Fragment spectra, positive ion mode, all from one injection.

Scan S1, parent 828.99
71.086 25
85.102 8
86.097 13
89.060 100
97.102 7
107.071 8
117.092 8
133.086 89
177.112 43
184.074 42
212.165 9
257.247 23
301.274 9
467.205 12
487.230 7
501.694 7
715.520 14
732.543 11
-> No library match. Formula: undetermined. By mass alone: 117.092 C6H13O2+, 107.071 C4H11O3+, 97.102 C7H13+, 89.060 C4H9O2+, 86.097 C5H12N+, 85.102 C6H13+, 71.086 C5H11+. Possible markers: 89.060 (polyethylene glycol unit). Eluted at 765 s.

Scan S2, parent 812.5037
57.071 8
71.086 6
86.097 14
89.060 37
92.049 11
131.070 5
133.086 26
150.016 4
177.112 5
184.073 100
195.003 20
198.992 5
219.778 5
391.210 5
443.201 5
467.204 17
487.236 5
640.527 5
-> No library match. Formula: undetermined. By mass alone: 133.086 C6H13O3+, 92.049 C6H6N+, 89.060 C4H9O2+, 86.097 C5H12N+, 71.086 C5H11+, 57.071 C4H9+. Possible markers: 133.086 (polyethylene glycol unit), 89.060 (polyethylene glycol unit). Eluted at 767 s.

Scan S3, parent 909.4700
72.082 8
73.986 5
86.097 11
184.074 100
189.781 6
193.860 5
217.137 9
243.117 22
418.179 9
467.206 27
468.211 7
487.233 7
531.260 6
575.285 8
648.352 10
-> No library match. Formula: undetermined. By mass alone: 86.097 C5H12N+, 72.082 C4H10N+. Eluted at 770 s.

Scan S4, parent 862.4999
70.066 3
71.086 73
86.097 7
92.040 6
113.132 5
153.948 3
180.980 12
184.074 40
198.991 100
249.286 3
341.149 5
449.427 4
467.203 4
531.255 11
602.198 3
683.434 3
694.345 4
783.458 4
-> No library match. Formula: undetermined. By mass alone: 113.132 C8H17+, 86.097 C5H12N+, 71.086 C5H11+. Eluted at 777 s.

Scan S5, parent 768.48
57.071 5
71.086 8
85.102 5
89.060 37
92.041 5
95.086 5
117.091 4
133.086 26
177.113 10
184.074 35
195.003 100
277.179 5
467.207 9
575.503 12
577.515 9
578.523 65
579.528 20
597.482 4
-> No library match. Formula: undetermined. By mass alone: 133.086 C6H13O3+, 95.086 C7H11+, 89.060 C4H9O2+, 71.086 C5H11+. Possible markers: 133.086 (polyethylene glycol unit), 89.060 (polyethylene glycol unit). Eluted at 777 s.

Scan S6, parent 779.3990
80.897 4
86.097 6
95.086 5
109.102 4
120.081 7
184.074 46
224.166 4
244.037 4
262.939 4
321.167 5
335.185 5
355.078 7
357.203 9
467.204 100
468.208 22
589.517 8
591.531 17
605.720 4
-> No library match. Formula: undetermined. By mass alone: 86.097 C5H12N+. Eluted at 778 s.

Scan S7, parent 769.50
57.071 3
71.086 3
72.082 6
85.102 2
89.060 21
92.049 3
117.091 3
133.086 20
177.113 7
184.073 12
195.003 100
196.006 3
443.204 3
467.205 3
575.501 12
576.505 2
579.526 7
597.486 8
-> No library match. Formula: undetermined. By mass alone: 133.086 C6H13O3+, 89.060 C4H9O2+, 72.082 C4H10N+. Possible markers: 133.086 (polyethylene glycol unit), 89.060 (polyethylene glycol unit). Eluted at 779 s.

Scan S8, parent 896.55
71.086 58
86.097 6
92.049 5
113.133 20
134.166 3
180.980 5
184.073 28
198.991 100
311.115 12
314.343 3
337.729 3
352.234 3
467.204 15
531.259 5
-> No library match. Formula: undetermined. By mass alone: 113.133 C8H17+, 86.097 C5H12N+, 71.086 C5H11+. Eluted at 781 s.

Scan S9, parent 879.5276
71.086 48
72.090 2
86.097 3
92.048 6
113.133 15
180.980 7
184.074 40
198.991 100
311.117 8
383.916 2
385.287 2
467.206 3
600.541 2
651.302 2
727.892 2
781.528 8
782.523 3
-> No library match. Formula: undetermined. By mass alone: 113.133 C8H17+, 71.086 C5H11+. Eluted at 784 s.

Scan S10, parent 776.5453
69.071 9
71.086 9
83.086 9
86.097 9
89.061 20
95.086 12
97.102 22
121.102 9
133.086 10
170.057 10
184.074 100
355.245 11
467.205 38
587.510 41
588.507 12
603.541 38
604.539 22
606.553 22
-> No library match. Formula: undetermined. By mass alone: 121.102 C9H13+, 97.102 C7H13+, 95.086 C7H11+, 89.061 C4H9O2+, 86.097 C5H12N+, 83.086 C6H11+, 71.086 C5H11+, 69.071 C5H9+. Possible markers: 89.061 (polyethylene glycol unit). Eluted at 785 s.

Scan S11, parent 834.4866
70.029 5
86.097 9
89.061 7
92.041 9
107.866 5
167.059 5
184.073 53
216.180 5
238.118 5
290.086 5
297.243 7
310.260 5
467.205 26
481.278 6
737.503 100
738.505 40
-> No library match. Formula: undetermined. By mass alone: 89.061 C4H9O2+, 86.097 C5H12N+, 70.029 C3H4NO+. Eluted at 791 s.

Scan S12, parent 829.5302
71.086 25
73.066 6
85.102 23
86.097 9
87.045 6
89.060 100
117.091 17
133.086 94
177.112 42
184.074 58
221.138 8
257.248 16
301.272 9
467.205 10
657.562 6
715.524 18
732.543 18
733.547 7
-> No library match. Formula: undetermined. By mass alone: 133.086 C6H13O3+, 117.091 C6H13O2+, 89.060 C4H9O2+, 87.045 C4H7O2+, 86.097 C5H12N+, 85.102 C6H13+, 73.066 C4H9O+, 71.086 C5H11+. Possible markers: 133.086 (polyethylene glycol unit), 89.060 (polyethylene glycol unit). Eluted at 797 s.

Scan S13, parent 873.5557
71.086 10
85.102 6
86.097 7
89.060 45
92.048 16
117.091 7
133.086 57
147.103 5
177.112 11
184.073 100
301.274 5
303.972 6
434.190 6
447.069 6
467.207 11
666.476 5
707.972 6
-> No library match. Formula: undetermined. By mass alone: 133.086 C6H13O3+, 117.091 C6H13O2+, 89.060 C4H9O2+, 86.097 C5H12N+, 85.102 C6H13+, 71.086 C5H11+. Possible markers: 133.086 (polyethylene glycol unit), 89.060 (polyethylene glycol unit). Eluted at 798 s.

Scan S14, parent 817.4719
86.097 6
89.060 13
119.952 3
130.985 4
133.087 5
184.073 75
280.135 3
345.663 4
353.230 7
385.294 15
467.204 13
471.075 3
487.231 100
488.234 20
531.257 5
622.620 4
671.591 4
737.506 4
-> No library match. Formula: undetermined. By mass alone: 133.087 C6H13O3+, 89.060 C4H9O2+, 86.097 C5H12N+. Eluted at 804 s.

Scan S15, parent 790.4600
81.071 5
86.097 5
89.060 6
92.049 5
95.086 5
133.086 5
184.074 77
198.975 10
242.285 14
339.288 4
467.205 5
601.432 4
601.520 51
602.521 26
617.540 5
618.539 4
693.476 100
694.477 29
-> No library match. Formula: undetermined. By mass alone: 95.086 C7H11+, 92.049 C6H6N+, 89.060 C4H9O2+, 86.097 C5H12N+, 81.071 C6H9+. Eluted at 806 s.

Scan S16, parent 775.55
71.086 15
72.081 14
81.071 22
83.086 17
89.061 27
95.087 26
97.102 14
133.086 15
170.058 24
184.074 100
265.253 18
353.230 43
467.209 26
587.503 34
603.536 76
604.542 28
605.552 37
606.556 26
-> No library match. Formula: undetermined. By mass alone: 97.102 C7H13+, 89.061 C4H9O2+, 83.086 C6H11+, 81.071 C6H9+, 72.081 C4H10N+, 71.086 C5H11+. Possible markers: 89.061 (polyethylene glycol unit). Eluted at 806 s.

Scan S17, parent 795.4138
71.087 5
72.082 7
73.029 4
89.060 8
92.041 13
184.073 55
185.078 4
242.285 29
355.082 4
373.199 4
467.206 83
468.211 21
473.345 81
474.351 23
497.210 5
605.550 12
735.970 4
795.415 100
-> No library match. Formula: undetermined. By mass alone: 89.060 C4H9O2+, 72.082 C4H10N+. Eluted at 809 s.

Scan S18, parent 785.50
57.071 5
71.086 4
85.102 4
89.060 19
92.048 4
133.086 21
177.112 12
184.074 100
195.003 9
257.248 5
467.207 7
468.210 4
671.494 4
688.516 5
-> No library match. Formula: undetermined. By mass alone: 133.086 C6H13O3+, 89.060 C4H9O2+. Possible markers: 133.086 (polyethylene glycol unit), 89.060 (polyethylene glycol unit). Eluted at 811 s.

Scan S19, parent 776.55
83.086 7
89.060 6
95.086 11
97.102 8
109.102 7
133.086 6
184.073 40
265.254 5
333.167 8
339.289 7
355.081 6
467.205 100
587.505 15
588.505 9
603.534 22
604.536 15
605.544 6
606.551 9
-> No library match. Formula: undetermined. By mass alone: 109.102 C8H13+, 97.102 C7H13+, 95.086 C7H11+, 89.060 C4H9O2+, 83.086 C6H11+. Eluted at 817 s.

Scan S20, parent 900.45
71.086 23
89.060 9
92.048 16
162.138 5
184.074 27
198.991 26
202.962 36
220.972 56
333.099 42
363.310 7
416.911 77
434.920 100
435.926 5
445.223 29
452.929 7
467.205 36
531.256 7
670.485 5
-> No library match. Formula: undetermined. By mass alone: 89.060 C4H9O2+, 71.086 C5H11+. Eluted at 819 s.

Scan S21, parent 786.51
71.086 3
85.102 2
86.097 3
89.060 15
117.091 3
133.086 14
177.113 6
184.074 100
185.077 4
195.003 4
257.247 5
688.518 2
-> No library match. Formula: undetermined. By mass alone: 133.086 C6H13O3+, 89.060 C4H9O2+. Possible markers: 89.060 (polyethylene glycol unit). Eluted at 819 s.

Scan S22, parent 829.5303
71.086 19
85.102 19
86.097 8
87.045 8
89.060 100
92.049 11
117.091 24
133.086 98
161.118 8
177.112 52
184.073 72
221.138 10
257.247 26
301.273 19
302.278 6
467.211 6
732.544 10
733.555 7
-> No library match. Formula: undetermined. By mass alone: 161.118 C8H17O3+, 117.091 C6H13O2+, 89.060 C4H9O2+, 87.045 C4H7O2+, 86.097 C5H12N+, 85.102 C6H13+, 71.086 C5H11+. Possible markers: 89.060 (polyethylene glycol unit). Eluted at 821 s.

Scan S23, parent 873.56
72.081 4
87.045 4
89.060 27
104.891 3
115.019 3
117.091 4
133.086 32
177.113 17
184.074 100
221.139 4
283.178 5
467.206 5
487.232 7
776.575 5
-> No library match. Formula: undetermined. By mass alone: 133.086 C6H13O3+, 89.060 C4H9O2+. Possible markers: 133.086 (polyethylene glycol unit), 89.060 (polyethylene glycol unit). Eluted at 822 s.

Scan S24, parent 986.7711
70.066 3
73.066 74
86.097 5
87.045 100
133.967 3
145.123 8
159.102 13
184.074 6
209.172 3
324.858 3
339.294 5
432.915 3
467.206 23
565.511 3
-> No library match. Formula: undetermined. By mass alone: 145.123 C8H17O2+, 87.045 C4H7O2+, 73.066 C4H9O+. Eluted at 822 s.

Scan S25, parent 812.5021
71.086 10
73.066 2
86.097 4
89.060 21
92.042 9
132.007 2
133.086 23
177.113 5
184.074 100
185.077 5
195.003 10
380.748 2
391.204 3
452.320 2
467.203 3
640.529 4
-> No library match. Formula: undetermined. By mass alone: 89.060 C4H9O2+, 71.086 C5H11+. Possible markers: 89.060 (polyethylene glycol unit). Eluted at 825 s.

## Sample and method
Species: Nostoc punctiforme
MS platform: Q Exactive
Preparation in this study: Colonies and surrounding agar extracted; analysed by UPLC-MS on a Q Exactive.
Strain: ATCC 29133 (PCC 73102)
Genotype: wild type
Project: Nostoc punctiforme ATCC 29133
